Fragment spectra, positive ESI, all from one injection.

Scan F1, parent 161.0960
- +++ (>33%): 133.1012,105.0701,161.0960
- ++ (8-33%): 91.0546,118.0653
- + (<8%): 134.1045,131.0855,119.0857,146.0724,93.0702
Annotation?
Fragments with one fitting formula: 131.0855 C10H11+, 119.0857 C9H11+, 118.0653 C8H8N+, 105.0701 C8H9+, 91.0546 C7H7+. Eluted at 135 s.

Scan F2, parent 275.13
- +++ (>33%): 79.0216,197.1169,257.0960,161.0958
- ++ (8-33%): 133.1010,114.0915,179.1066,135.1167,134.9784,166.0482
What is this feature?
No confident match or formula. Eluted at 136 s.

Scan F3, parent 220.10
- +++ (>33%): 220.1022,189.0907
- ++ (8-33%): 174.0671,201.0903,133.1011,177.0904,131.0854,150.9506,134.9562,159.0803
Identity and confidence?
No confident match or formula. Eluted at 136 s.

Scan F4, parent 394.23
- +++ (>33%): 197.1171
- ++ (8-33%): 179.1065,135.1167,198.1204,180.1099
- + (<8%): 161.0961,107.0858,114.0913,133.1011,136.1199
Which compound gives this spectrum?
The ion is C22H33O6+. The selected precursor is its M+1 isotope peak. Confidence 0.95. Eluted at 137 s.

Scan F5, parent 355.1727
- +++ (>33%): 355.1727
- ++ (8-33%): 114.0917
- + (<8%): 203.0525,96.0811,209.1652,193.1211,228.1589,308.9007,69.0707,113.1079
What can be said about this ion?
Fragments with one fitting formula: 114.0917 C6H12NO+, 96.0811 C6H10N+. Eluted at 140 s.

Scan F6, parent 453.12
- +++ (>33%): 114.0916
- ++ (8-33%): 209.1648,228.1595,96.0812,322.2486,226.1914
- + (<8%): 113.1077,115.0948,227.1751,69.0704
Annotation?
Fragments with one fitting formula: 114.0916 C6H12NO+, 113.1077 C6H13N2+, 96.0812 C6H10N+. Eluted at 153 s.

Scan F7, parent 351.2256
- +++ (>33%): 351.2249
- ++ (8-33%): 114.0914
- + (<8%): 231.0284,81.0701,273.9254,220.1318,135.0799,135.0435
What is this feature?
Fragments with one fitting formula: 114.0914 C6H12NO+, 81.0701 C6H9+. Eluted at 155 s.

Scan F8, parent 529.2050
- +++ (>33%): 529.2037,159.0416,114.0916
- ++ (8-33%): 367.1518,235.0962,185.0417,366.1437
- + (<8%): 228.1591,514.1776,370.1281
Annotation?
Fragments with one fitting formula: 114.0916 C6H12NO+. Eluted at 163 s.

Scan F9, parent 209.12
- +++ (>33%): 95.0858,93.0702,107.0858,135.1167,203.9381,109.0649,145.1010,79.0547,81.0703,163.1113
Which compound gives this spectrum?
No confident match or formula. Eluted at 182 s.

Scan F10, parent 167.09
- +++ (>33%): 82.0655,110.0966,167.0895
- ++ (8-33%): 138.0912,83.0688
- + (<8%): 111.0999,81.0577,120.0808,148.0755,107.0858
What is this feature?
Fragments with one fitting formula: 107.0858 C8H11+. Eluted at 184 s.

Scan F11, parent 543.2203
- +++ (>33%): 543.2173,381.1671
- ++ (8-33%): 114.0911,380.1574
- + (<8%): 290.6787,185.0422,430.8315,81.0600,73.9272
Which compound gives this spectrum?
Fragments with one fitting formula: 114.0911 C6H12NO+. Eluted at 187 s.

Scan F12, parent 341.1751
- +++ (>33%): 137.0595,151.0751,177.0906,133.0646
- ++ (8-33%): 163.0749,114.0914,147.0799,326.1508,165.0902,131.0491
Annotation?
Fragments with one fitting formula: 114.0914 C6H12NO+. Eluted at 187 s.

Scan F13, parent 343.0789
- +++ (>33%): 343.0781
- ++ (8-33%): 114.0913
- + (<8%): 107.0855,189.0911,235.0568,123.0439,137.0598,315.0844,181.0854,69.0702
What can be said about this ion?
Fragments with one fitting formula: 123.0439 C7H7O2+, 114.0913 C6H12NO+, 107.0855 C8H11+, 69.0702 C5H9+. Eluted at 189 s.

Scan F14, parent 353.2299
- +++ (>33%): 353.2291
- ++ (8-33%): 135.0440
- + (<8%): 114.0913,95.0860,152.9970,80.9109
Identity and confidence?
Fragments with one fitting formula: 114.0913 C6H12NO+, 95.0860 C7H11+. Eluted at 189 s.

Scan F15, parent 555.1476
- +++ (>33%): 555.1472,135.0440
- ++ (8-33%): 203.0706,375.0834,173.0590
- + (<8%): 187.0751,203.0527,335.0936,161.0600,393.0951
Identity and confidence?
Not annotated. Eluted at 190 s.

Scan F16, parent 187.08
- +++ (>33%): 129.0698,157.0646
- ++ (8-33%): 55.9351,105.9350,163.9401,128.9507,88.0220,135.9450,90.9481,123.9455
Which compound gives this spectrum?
No confident match or formula. Eluted at 191 s.

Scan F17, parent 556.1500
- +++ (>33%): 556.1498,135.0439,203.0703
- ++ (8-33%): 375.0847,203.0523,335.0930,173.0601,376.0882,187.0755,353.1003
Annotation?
Likely formula C26H28O12 ([M+Na]+, ion C26H28NaO12+). The selected precursor is its M+1 isotope peak. Confidence 0.90. Eluted at 191 s.

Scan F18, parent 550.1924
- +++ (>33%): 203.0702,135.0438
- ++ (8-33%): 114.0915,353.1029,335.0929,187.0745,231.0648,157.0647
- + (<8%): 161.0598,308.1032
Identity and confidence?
Fragments with one fitting formula: 114.0915 C6H12NO+. Eluted at 192 s.

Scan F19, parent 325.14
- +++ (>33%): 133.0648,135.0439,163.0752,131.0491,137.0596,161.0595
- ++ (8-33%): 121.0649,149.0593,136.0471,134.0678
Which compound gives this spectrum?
The ion at 163.0752 would be the monomer if this is a proton-bound dimer. Fragments with one fitting formula: 121.0649 C8H9O+. Eluted at 195 s.

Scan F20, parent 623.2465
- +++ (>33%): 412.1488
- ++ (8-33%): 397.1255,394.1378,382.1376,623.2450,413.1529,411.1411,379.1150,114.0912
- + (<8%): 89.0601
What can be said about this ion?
Fragments with one fitting formula: 114.0912 C6H12NO+, 89.0601 C4H9O2+. Eluted at 195 s.

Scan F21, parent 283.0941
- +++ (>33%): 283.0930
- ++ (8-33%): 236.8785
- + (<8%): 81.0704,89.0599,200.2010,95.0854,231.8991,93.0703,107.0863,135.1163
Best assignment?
Fragments with one fitting formula: 95.0854 C7H11+, 93.0703 C7H9+, 89.0599 C4H9O2+, 81.0704 C6H9+. Eluted at 200 s.

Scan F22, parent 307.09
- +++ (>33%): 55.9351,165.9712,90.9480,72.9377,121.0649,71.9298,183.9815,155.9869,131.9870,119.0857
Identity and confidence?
Probably not a sample metabolite as such: iron adduct ion, FeC11H25NO3S+. Confidence 0.84. Eluted at 201 s.

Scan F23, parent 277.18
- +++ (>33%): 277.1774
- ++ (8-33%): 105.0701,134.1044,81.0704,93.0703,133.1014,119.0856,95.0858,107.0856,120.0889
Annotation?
Fragments with one fitting formula: 119.0856 C9H11+, 107.0856 C8H11+, 105.0701 C8H9+, 95.0858 C7H11+, 93.0703 C7H9+, 81.0704 C6H9+. Eluted at 204 s.

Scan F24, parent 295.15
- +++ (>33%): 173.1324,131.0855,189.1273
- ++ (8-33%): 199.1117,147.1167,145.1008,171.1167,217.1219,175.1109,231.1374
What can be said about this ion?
Fragments with one fitting formula: 171.1167 C13H15+, 131.0855 C10H11+. Eluted at 206 s.

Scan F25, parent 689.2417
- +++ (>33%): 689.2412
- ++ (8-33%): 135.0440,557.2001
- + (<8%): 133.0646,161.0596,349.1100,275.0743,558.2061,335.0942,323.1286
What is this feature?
Unassigned. Eluted at 209 s.

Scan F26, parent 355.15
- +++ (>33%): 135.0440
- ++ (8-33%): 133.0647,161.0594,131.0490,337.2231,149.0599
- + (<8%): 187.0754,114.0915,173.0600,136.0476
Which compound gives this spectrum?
Fragments with one fitting formula: 114.0915 C6H12NO+. Eluted at 209 s.

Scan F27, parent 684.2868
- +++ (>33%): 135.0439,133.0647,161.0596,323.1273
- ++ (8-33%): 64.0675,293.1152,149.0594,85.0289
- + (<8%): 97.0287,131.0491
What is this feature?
Fragments with one fitting formula: 97.0287 C5H5O2+, 85.0289 C4H5O2+. Eluted at 210 s.

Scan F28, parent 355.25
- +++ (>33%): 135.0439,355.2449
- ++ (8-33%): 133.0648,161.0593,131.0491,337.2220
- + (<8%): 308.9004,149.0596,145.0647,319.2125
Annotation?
No confident match or formula. Eluted at 210 s.

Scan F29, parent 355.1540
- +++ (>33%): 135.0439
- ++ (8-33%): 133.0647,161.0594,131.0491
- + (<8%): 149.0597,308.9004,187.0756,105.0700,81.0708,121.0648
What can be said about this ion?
Not annotated. Eluted at 212 s.

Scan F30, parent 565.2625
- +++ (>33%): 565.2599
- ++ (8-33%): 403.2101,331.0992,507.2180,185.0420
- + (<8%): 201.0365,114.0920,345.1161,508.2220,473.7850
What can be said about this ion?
Fragments with one fitting formula: 114.0920 C6H12NO+. Eluted at 213 s.

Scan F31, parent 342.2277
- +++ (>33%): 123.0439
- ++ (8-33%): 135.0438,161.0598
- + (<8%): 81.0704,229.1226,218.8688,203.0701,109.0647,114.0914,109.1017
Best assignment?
Fragments with one fitting formula: 123.0439 C7H7O2+, 114.0914 C6H12NO+, 109.1017 C8H13+, 109.0647 C7H9O+, 81.0704 C6H9+. Eluted at 217 s.

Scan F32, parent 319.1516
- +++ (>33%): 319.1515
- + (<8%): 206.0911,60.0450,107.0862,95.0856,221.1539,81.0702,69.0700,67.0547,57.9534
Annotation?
Fragments with one fitting formula: 107.0862 C8H11+, 95.0856 C7H11+, 81.0702 C6H9+, 69.0700 C5H9+, 67.0547 C5H7+, 60.0450 C2H6NO+. Eluted at 218 s.

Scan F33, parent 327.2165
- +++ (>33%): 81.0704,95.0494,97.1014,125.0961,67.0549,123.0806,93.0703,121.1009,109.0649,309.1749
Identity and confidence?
Fragments with one fitting formula: 125.0961 C8H13O+, 123.0806 C8H11O+, 109.0649 C7H9O+, 97.1014 C7H13+, 95.0494 C6H7O+, 93.0703 C7H9+, 81.0704 C6H9+, 67.0549 C5H7+. Eluted at 221 s.

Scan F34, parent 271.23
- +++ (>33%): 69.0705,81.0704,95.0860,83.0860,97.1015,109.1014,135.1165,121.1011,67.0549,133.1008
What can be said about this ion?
Fragments with one fitting formula: 69.0705 C5H9+, 67.0549 C5H7+. Eluted at 222 s.

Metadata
Species: Euphorbiaceae
Mass spectrometer: Q-Exactive Plus
Preparation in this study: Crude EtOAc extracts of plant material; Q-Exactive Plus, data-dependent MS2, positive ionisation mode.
Extract: ethyl acetate
Method: Q-Exactive Plus, ddMS2, positive mode
Material: plant crude extract
Setting: New Caledonia
Project: New Caledonian Euphorbiaceae part1
Keywords: euphorbiaceae, new-caledonia
MassIVE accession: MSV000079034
